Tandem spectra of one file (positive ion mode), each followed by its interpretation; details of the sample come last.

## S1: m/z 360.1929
70.065;100(C4H8N+) 71.068;22 86.096;2 98.060;7(C5H8NO+)
99.063;2 120.081;3 126.055;4 130.065;3
263.140;8(C14H19N2O3+ (loss of C5H7NO)) 264.143;23
[M+H]+ of C19H25N3O4; a weak lead is Pro-Pro-Phe, O=C(O)C(Cc1ccccc1)NC(=O)C1CCCN1C(=O)C1CCCN1 or something close to it. Likely class: Polypeptides. It comes off at 4.7 min.
Structure candidates for C19H25N3O4 [M+H]+, most likely first: Pro-Pro-Phe, O=C(O)C(Cc1ccccc1)NC(=O)C1CCCN1C(=O)C1CCCN1: 0.32 | Pro-Phe-Pro, O=C(NC(Cc1ccccc1)C(=O)N1CCCC1C(=O)O)C1CCCN1: 0.04 | not listed: 0.64

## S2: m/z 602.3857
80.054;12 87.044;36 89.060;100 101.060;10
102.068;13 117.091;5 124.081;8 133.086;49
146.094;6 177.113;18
Low-mass fragments fit 101.060 C5H9O2+, 89.060 C4H9O2+, 87.044 C4H7O2+. It comes off at 8.1 min.

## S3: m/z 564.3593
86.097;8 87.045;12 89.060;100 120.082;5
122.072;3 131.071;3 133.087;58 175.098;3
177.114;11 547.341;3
Low-mass fragments fit 89.060 C4H9O2+, 87.045 C4H7O2+, 86.097 C5H12N+. It comes off at 4.1 min.

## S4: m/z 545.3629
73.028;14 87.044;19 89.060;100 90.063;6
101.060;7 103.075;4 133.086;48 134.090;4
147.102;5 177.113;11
Low-mass fragments fit 147.102 C7H15O3+, 101.060 C5H9O2+, 89.060 C4H9O2+, 87.044 C4H7O2+, 73.028 C3H5O2+. It comes off at 7.1 min.

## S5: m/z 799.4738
120.081;12(C8H10N+) 147.076;12(C5H11N2O3+) 169.133;13(C9H17N2O+) 219.150;14(C13H19N2O+)
244.130;100(C10H18N3O4+) 247.144;10(C14H19N2O2+) 344.190;10(C9H26N7O7+) 440.251;26(C20H34N5O6+)
556.351;10 601.335;25
Likely formula C40H62N8O9 ([M+H]+, ion C40H63N8O9+). A better scan would help confirm this. It comes off at 5.2 min.

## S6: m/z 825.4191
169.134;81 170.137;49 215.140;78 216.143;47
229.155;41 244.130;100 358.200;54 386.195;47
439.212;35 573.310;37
Low-mass fragments fit 169.134 C9H17N2O+. It comes off at 4.9 min.

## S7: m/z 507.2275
70.065;100(C4H8N+) 86.096;37(C5H12N+) 116.071;50(C5H10NO2+) 120.081;55(C8H10N+)
181.098;46(C9H13N2O2+) 245.096;45 246.099;35(C13H14N2O3+•) 263.140;30(C14H19N2O3+)
329.170;49(C15H25N2O6+ (loss of C9H10N2S)) 393.169;46(C22H23N3O4+•)
Likely formula C24H34N4O6S ([M+H]+, ion C24H35N4O6S+). Likely class: Polypeptides. A better scan would help confirm this. It comes off at 3.7 min.
Structure candidates for C24H34N4O6S [M+H]+, most likely first: CS(=O)CCC(N)C(=O)N1CCCC1C(=O)NC(Cc1ccccc1)C(=O)N1CCCC1C(=O)O (in silico): 0.10 | not listed: 0.90

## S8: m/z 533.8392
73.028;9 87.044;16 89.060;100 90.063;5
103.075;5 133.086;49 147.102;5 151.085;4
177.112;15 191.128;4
Low-mass fragments fit 147.102 C7H15O3+, 103.075 C5H11O2+, 89.060 C4H9O2+, 87.044 C4H7O2+, 73.028 C3H5O2+. It comes off at 7.1 min.

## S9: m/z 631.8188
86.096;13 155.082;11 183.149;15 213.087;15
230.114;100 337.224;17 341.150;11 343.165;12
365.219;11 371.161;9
Low-mass fragments fit 155.082 C7H11N2O2+, 86.096 C5H12N+. It comes off at 4.9 min.

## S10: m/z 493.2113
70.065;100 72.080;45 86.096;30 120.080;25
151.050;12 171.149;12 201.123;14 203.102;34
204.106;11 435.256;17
Low-mass fragments fit 120.080 C8H10N+, 86.096 C5H12N+, 72.080 C4H10N+, 70.065 C4H8N+. It comes off at 5.0 min.

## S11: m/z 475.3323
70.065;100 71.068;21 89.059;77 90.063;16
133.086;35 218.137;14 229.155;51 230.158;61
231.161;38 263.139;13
Ion formula probably C21H48NO10+. Likely class: Organooxygen compounds. What was isolated is the M+1 isotope of that ion. It comes off at 4.8 min.

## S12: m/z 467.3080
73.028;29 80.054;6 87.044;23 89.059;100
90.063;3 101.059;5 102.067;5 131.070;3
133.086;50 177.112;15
Low-mass fragments fit 89.059 C4H9O2+, 87.044 C4H7O2+, 73.028 C3H5O2+. It comes off at 7.0 min.

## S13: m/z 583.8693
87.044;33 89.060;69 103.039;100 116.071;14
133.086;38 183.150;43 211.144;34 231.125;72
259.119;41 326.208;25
Low-mass fragments fit 116.071 C5H10NO2+, 103.039 C4H7O3+, 89.060 C4H9O2+, 87.044 C4H7O2+. It comes off at 6.3 min.

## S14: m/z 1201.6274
155.081;24(C7H11N2O2+) 183.149;36(C10H19N2O+) 331.162;30 337.224;78(C17H29N4O3+)
365.219;59 594.325;35 695.372;86 871.470;21
939.492;37 1201.622;100(precursor)
[M+H]+ of C59H84N12O15; a weak lead is CCC(C)C(NC(=O)C1CCCN1C(=O)CNC(=O)C1CCCN1C(=O)C(Cc1ccccc1)NC(=O)C1CCCN1C(=O)C(N)Cc1ccc(O)cc1)C(=O)N1CCCC1C(=O)NC(CC(N)=O)C(=O)NC(CO)C(=O)NC(CC(C)C)C(=O)O or something close to it. It comes off at 5.1 min.

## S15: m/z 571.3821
86.096;100(C5H12N+) 116.071;30(C5H10NO2+) 169.134;15(C9H17N2O+) 183.150;15(C10H19N2O+)
185.165;16(C10H21N2O+) 197.129;15(C10H17N2O2+) 213.161;11(C11H21N2O2+) 242.151;35(C11H20N3O3+)
341.220;16(C16H29N4O4+) 355.236;14(C19H33NO5+•)
Ion formula probably C27H51N6O7+. It comes off at 5.0 min.
Structure candidates for C27H50N6O7 [M+H]+, most likely first: CCC(C)C(N)C(=O)NC(C(=O)NC(CCC(N)=O)C(=O)NC(C(=O)NC(C(=O)O)C(C)C)C(C)CC)C(C)C (in silico): 0.05 | CCC(C)C(N)C(=O)NC(C(=O)NCC(=O)NC(C)C(=O)NC(C(=O)NC(C(=O)O)C(C)C)C(C)C)C(C)CC: 0.05 | not listed: 0.90

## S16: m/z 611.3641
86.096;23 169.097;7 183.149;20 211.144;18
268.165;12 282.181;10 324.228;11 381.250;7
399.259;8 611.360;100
Low-mass fragments fit 86.096 C5H12N+. It comes off at 5.2 min.

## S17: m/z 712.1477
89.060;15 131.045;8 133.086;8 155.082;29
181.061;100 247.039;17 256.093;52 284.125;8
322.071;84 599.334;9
Low-mass fragments fit 155.082 C7H11N2O2+, 89.060 C4H9O2+. It comes off at 4.9 min.

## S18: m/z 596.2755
86.096;28(C5H12N+) 120.080;34(C8H10N+) 136.075;20(C8H10NO+) 141.102;18(C7H13N2O+)
169.097;13(C8H13N2O2+) 217.134;31(C13H17N2O+) 231.080;31 245.129;33(C14H17N2O2+)
316.169;100 344.164;27(C15H26N3O4S+)
Ion formula probably C27H42N5O8S+. It comes off at 4.3 min.

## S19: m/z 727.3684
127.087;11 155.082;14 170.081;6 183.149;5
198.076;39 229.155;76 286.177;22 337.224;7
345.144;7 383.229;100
Low-mass fragments fit 170.081 C8H12NO3+, 155.082 C7H11N2O2+, 127.087 C6H11N2O+. It comes off at 5.9 min.

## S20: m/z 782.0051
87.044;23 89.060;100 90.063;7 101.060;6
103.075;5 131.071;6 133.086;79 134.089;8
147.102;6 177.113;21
Low-mass fragments fit 147.102 C7H15O3+, 131.071 C6H11O3+, 101.060 C5H9O2+, 89.060 C4H9O2+, 87.044 C4H7O2+. It comes off at 6.9 min.

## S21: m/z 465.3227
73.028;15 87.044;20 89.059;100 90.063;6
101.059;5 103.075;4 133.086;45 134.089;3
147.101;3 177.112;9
Candidate ion formulas, none certain: C27H45O6+, score 0.78. Assuming C27H45O6+: fragments: 103.075 C5H11O2+, 101.059 C5H9O2+, 87.044 C4H7O2+, 73.028 C3H5O2+. It comes off at 6.2 min.

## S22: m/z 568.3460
86.096;40(C5H12N+) 129.102;37(C6H13N2O+) 147.113;44(C6H15N2O2+) 183.150;72(C10H19N2O+)
212.104;100(C9H14N3O3+) 308.160;47(C15H22N3O4+) 357.251;87(C17H33N4O4+) 425.218;37(C23H29N4O4+ (loss of C3H17N3O3))
471.224;63 568.352;30(precursor)
Ion formula probably C26H46N7O7+. It comes off at 3.5 min.

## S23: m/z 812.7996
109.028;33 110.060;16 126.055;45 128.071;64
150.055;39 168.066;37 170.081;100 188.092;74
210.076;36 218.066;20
Low-mass fragments fit 170.081 C8H12NO3+, 168.066 C8H10NO3+, 128.071 C6H10NO2+, 126.055 C6H8NO2+, 110.060 C6H8NO+, 109.028 C6H5O2+. It comes off at 3.5 min.

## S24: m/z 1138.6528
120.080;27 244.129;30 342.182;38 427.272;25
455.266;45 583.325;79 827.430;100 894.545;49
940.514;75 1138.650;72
Low-mass fragments fit 120.080 C8H10N+. It comes off at 5.9 min.

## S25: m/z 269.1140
57.033;22(C3H5O+) 70.065;40(C4H8N+ (loss of C8H9NO5)) 86.096;39(C5H12N+ (loss of C7H5NO5)) 119.073;20(C8H9N+•)
131.073;86(C9H9N+•) 132.057;17(C9H8O+•) 152.071;24(C8H10NO2+ (loss of C4H7NO3)) 165.066;100(C8H9N2O2+ (loss of C4H8O3))
177.066;33(C9H9N2O2+ (loss of C3H8O3)) 195.076;41(C9H11N2O3+ (loss of C3H6O2))
[M+H]+ of C12H16N2O5, probably Corynecin II, CCC(=O)NC(CO)C(O)c1ccc([N+](=O)[O-])cc1. Likely class: Benzene and substituted derivatives. It comes off at 3.9 min.
Structure candidates for C12H16N2O5 [M+H]+, most likely first: Corynecin II, CCC(=O)NC(CO)C(O)c1ccc([N+](=O)[O-])cc1: 0.81 | not listed: 0.19

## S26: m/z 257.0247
70.065;61(C4H8N+ (loss of C7H3Cl2NO)) 72.081;7 120.081;8(C8H10N+ (loss of C3HCl2NO)) 130.065;100(C9H8N+ (loss of C2H3Cl2NO))
143.073;61(C10H9N+•) 145.076;32(C9H9N2+ (loss of C2H2Cl2O)) 146.084;6 148.076;12(C9H10NO+ (loss of C2HCl2N))
178.042;56(C10H9ClN+ (loss of CH2ClNO)) 257.025;12(precursor)
Ion formula probably C11H11Cl2N2O+. It comes off at 4.0 min.

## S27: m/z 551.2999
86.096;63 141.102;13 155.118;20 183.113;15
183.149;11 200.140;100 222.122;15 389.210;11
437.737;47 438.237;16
Low-mass fragments fit 155.118 C8H15N2O+, 141.102 C7H13N2O+, 86.096 C5H12N+. It comes off at 4.5 min.

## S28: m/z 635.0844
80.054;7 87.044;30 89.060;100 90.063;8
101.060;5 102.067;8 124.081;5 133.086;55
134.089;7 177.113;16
Candidate ion formulas, none certain: C22H23N2O20+, score 0.11. Low-mass fragments fit 89.060 C4H9O2+, 87.044 C4H7O2+. It comes off at 7.3 min.

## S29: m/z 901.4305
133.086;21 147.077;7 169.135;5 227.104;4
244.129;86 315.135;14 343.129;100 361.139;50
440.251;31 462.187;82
Low-mass fragments fit 147.077 C5H11N2O3+. It comes off at 7.2 min.

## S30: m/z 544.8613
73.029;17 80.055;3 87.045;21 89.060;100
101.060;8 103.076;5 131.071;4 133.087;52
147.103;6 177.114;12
Low-mass fragments fit 101.060 C5H9O2+, 89.060 C4H9O2+, 87.045 C4H7O2+, 73.029 C3H5O2+. It comes off at 7.1 min.

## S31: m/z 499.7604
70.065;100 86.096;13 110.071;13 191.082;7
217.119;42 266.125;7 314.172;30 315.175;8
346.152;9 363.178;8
Low-mass fragments fit 110.071 C5H8N3+, 86.096 C5H12N+, 70.065 C4H8N+. It comes off at 3.3 min.

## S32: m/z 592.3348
86.096;17(C5H12N+) 136.076;17(C8H10NO+) 183.149;100(C10H19N2O+) 211.144;44(C11H19N2O2+)
217.134;12(C13H17N2O+) 245.129;7(C14H17N2O2+) 249.160;14(C14H21N2O2+) 316.187;74(C14H26N3O5+)
330.202;12(C15H28N3O5+) 364.186;11(C18H26N3O5+)
Likely formula C29H45N5O8 ([M+H]+, ion C29H46N5O8+). A better scan would help confirm this. It comes off at 3.7 min.

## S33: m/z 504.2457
70.065;100(C4H8N+) 86.096;40(C5H12N+) 129.102;23(C6H13N2O+) 183.113;22(C9H15N2O2+)
229.155;31(C11H21N2O3+) 230.158;23 244.129;77(C10H18N3O4+) 263.139;27(C14H19N2O3+)
275.107;25(C19H15O2+) 276.109;26(C12H14N5O3+)
Ion formula probably C24H34N5O7+. It comes off at 3.4 min.

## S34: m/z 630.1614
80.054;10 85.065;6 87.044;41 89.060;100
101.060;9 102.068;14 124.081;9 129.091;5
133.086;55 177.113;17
Candidate ion formulas, none certain: C33H28NO12+, score 0.38. Low-mass fragments fit 129.091 C7H13O2+, 101.060 C5H9O2+, 89.060 C4H9O2+, 87.044 C4H7O2+, 85.065 C5H9O+. It comes off at 8.1 min.

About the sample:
Sample origin: Escherichia coli
Mass spectrometer: Orbitrap ID-X
Method: Orbitrap ID-X LC-MS/MS
Extract: XAD resin
Dataset: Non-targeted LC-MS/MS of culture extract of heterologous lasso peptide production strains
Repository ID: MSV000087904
